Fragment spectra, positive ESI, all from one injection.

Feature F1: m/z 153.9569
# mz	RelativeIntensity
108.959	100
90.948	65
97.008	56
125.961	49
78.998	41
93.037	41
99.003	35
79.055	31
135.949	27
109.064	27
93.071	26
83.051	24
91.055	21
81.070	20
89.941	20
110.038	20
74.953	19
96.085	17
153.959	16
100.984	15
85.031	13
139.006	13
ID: Neutral losses: CO to 125.961, CH2O2 + H2O to 89.941. Formula: undetermined. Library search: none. Eluted at 71 s.

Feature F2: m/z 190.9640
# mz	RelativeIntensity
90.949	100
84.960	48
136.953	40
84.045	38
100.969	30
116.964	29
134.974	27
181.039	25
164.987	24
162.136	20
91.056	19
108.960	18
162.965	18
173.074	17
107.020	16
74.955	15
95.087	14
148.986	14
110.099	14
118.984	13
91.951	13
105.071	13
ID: Reads as inorganic or metal-containing ion. This scan alone may not settle the call. Eluted at 46 s.

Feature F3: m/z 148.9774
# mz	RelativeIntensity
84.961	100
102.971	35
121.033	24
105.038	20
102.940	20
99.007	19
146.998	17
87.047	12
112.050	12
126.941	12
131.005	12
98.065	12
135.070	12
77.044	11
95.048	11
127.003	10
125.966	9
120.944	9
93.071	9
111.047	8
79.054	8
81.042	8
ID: Neutral losses: CH2O2 to 102.971, CH2O2 + H2O to 84.961. Formula: undetermined. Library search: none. Eluted at 112 s.

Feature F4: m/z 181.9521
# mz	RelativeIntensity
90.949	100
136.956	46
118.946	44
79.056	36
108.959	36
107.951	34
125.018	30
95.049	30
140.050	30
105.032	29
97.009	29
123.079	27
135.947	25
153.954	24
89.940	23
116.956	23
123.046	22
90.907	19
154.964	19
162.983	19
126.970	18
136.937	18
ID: Neutral losses: CH2O2 to 135.947, C2H2O3 to 107.951. Formula: undetermined. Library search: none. Eluted at 33 s.

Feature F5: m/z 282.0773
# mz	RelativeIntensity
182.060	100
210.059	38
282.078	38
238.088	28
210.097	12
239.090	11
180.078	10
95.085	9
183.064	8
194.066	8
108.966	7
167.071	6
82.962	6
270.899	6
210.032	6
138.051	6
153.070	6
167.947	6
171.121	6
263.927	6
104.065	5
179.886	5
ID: Ion formula probably C16H12NO4+. This scan alone may not settle the call. Eluted at 101 s.
Peak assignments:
282.078 = precursor
238.088 = C15H12NO2+ (CO2 lost)
182.060 = C12H8NO+
153.070 = C12H9+

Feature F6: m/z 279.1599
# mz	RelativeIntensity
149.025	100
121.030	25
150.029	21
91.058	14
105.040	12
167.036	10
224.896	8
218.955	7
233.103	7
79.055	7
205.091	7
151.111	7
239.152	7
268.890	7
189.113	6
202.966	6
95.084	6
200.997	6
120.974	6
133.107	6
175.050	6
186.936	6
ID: C16H23O4+; most likely C16H22O4 as [M+H]+. No structure assigned. Eluted at 82 s.
Ranked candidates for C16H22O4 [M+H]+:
Diisobutyl phthalate, CC(C)COC(=O)c1ccccc1C(=O)OCC(C)C, p=7%
di-sec-butyl phthalate, CCC(C)OC(=O)c1ccccc1C(=O)OC(C)CC, p=3%
other, p=90%
Peak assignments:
189.113 = C9H17O4+ (C7H6 lost)
151.111 = C10H15O+
149.025 = C8H5O3+
79.055 = C6H7+

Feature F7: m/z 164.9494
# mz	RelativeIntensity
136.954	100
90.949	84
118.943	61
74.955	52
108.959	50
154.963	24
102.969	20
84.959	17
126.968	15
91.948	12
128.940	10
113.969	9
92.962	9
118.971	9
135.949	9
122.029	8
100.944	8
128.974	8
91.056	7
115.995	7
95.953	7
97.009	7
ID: Reads as inorganic or metal-containing ion. Eluted at 62 s.

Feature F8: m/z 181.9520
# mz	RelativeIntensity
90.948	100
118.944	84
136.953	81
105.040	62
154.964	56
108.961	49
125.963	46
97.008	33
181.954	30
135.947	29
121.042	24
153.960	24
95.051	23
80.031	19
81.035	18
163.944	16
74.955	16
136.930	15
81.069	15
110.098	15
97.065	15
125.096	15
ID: Reads as inorganic or metal-containing ion. This scan alone may not settle the call. Eluted at 104 s.

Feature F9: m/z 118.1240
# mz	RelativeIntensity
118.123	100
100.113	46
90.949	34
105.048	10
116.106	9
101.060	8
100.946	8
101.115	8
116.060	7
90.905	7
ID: The ion is C6H16NO+. This scan alone may not settle the call. Eluted at 20 s.

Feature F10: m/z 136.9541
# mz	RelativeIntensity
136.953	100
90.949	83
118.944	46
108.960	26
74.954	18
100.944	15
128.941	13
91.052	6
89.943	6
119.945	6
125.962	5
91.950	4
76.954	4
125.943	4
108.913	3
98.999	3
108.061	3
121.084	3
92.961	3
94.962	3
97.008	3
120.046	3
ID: Reads as inorganic or metal-containing ion. Eluted at 126 s.

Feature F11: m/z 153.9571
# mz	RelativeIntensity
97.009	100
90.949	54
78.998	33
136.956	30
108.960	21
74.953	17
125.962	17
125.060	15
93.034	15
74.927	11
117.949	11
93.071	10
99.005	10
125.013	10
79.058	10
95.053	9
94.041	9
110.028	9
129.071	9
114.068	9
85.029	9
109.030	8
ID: Neutral losses: CO to 125.962. Formula: undetermined. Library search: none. Eluted at 100 s.

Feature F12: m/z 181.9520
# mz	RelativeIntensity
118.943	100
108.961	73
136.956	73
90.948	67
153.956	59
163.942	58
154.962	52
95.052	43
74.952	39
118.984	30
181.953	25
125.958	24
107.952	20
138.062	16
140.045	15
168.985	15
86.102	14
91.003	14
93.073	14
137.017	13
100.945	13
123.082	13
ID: Reads as inorganic or metal-containing ion. This scan alone may not settle the call. Eluted at 81 s.

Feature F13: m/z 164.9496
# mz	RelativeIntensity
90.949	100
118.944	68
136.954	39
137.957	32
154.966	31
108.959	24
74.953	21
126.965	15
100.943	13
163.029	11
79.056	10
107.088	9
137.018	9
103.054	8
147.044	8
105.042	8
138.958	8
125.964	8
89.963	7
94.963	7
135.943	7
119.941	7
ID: Reads as inorganic or metal-containing ion. This scan alone may not settle the call. Eluted at 94 s.

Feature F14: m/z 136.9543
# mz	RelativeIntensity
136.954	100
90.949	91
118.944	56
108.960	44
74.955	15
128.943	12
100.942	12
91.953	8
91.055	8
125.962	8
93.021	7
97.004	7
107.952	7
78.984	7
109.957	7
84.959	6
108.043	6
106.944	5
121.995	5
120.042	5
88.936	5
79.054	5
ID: Reads as inorganic or metal-containing ion. Eluted at 91 s.

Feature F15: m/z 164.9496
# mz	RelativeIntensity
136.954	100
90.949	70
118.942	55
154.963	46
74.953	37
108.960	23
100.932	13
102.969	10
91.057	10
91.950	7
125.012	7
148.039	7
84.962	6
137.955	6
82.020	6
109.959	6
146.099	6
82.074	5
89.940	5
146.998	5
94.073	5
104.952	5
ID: Reads as inorganic or metal-containing ion. Eluted at 127 s.

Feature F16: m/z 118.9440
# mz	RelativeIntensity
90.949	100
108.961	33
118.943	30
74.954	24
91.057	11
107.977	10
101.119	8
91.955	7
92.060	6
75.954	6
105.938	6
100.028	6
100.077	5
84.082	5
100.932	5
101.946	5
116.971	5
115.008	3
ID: Reads as inorganic or metal-containing ion. Eluted at 87 s.

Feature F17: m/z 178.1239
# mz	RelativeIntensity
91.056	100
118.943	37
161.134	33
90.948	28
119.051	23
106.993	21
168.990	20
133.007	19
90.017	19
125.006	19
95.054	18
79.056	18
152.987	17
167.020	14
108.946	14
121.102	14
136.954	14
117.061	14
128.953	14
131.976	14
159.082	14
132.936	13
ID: Neutral losses: C3H9N to 119.051. Small ions: 121.102 C9H13+, 79.056 C6H7+. Formula: undetermined. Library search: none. Eluted at 55 s.

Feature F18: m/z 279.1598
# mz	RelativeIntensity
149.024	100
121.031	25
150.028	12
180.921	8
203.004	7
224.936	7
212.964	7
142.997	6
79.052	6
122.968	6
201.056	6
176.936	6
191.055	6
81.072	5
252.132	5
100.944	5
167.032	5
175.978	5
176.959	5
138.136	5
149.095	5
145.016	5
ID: C16H23O4+; most likely C16H22O4 as [M+H]+. No structure assigned. Eluted at 43 s.
Ranked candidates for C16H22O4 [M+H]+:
Diisobutyl phthalate, CC(C)COC(=O)c1ccccc1C(=O)OCC(C)C, p=7%
Octyl hydrogen phthalate, CCCCCCCCOC(=O)c1ccccc1C(=O)O, p=5%
Dibutyl phthalate, CCCCOC(=O)c1ccccc1C(=O)OCCCC, p=4%
other, p=84%
Peak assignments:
149.095 = C10H13O+
149.024 = C8H5O3+

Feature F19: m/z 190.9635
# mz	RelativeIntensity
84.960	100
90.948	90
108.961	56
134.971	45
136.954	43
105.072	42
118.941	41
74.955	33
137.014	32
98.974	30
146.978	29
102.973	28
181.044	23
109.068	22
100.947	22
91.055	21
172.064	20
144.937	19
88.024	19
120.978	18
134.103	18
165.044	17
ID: Reads as inorganic or metal-containing ion. This scan alone may not settle the call. Eluted at 114 s.

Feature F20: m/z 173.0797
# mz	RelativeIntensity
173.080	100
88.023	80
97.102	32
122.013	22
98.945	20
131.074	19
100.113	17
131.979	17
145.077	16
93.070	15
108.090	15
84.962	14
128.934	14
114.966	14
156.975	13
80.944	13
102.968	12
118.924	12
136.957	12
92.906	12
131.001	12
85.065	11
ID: Formula: undetermined. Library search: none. Eluted at 20 s.

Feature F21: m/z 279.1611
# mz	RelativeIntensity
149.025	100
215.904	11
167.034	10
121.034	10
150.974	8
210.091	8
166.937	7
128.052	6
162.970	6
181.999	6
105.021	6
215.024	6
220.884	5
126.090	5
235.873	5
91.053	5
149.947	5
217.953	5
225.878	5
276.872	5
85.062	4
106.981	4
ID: C16H23O4+; most likely C16H22O4 as [M+H]+. No structure assigned. Eluted at 117 s.
Peak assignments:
167.034 = C8H7O4+
149.025 = C8H5O3+
91.053 = C7H7+

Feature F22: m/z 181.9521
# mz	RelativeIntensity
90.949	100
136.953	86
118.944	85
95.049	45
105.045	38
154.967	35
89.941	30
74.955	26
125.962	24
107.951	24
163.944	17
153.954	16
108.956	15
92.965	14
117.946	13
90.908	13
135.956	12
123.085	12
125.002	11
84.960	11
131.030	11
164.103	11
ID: Reads as inorganic or metal-containing ion. This scan alone may not settle the call. Eluted at 60 s.

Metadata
Acquired on: maXis
Run type: blank
Title: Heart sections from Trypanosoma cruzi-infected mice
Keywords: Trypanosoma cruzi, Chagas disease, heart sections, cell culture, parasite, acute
